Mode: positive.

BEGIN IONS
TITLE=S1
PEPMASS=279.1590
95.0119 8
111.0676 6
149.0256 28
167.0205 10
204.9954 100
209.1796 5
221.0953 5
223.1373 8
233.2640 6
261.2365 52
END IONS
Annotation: Composition C16H23O4+; not identified further. A better scan would help confirm this. Some main peaks are unassigned, so the spectrum may be mixed. tR 22.0 min.

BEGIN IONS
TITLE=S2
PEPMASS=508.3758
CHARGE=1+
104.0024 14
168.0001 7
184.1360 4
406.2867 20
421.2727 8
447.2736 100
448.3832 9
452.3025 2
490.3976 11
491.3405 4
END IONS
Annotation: Ion formula probably C26H55NO6P+. Some main peaks are unassigned, so the spectrum may be mixed. tR 22.1 min.

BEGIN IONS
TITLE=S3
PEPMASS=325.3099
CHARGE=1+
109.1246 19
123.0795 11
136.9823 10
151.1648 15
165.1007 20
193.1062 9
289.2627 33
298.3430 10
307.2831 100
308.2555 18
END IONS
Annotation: Composition C21H41O2+; not identified further. A better scan would help confirm this. Some main peaks are unassigned, so the spectrum may be mixed. tR 22.1 min.

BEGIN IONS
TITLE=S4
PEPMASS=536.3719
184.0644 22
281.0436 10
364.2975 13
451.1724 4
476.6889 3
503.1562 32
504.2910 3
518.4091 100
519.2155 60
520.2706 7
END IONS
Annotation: Composition C27H55NO7P+; not identified further. A better scan would help confirm this. Some main peaks are unassigned, so the spectrum may be mixed. tR 22.2 min.

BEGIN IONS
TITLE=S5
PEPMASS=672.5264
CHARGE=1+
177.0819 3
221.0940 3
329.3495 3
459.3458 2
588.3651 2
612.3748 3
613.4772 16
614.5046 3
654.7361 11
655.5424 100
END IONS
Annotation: Ion formula probably C34H74NO11+. A better scan would help confirm this. Some main peaks are unassigned, so the spectrum may be mixed. tR 22.2 min.

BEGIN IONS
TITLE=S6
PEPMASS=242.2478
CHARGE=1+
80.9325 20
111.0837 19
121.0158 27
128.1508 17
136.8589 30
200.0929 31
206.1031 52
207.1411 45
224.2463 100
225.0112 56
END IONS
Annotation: Ion formula probably C15H32NO+. A better scan would help confirm this. Some main peaks are unassigned, so the spectrum may be mixed. tR 22.3 min.

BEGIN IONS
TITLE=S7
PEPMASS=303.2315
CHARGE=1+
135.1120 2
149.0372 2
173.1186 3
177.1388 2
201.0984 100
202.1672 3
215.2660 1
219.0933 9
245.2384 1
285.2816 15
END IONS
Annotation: Ion formula probably C20H31O2+. A better scan would help confirm this. Some main peaks are unassigned, so the spectrum may be mixed. tR 22.3 min.

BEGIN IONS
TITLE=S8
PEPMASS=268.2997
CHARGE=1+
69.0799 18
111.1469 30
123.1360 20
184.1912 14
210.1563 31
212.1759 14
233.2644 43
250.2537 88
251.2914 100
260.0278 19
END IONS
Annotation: Ion formula probably C18H38N+. Some main peaks are unassigned, so the spectrum may be mixed. tR 22.3 min.

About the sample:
Species: Homo sapiens
Acquired on: LTQ Orbitrap Velos
Preparation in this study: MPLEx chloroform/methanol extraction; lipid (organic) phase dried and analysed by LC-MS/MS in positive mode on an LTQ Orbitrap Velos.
This injection: time: 0 hours; method: lipidomics, positive mode; treatment: MERS-CoV delta4b mutant infection; material: Calu-3 2B4 cells
Study: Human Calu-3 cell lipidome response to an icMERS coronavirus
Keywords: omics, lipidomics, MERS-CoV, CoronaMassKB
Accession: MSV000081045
